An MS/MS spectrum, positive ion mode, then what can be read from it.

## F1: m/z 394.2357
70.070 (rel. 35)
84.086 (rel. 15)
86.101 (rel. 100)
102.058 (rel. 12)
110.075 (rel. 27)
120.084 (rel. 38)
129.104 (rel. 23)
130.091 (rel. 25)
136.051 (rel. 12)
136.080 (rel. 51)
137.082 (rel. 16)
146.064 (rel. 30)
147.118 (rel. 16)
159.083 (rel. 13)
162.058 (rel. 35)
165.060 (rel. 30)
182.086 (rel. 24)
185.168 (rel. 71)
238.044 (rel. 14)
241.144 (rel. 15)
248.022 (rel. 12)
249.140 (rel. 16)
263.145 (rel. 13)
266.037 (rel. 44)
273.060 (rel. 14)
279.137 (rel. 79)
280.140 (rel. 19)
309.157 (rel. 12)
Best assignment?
Ion formula probably C20H32N3O5+. A better scan would help confirm this. Some main peaks are unassigned, so the spectrum may be mixed. It comes off at 187 s.

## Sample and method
Source: Mus musculus
MS platform: impact
Study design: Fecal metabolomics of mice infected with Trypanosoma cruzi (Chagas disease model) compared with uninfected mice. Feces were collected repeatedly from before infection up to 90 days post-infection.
Latitude and longitude as deposited: 32.84 N, 117.26 W
Treatment: Trypanosoma cruzi infection (CL+Luc)
Health: Chagas disease (infected)
Time: day 28 post-infection
Infection phase: post
Extract: 50% methanol
Method: LC-MS C18 positive ESI, maXis Impact
Material: feces
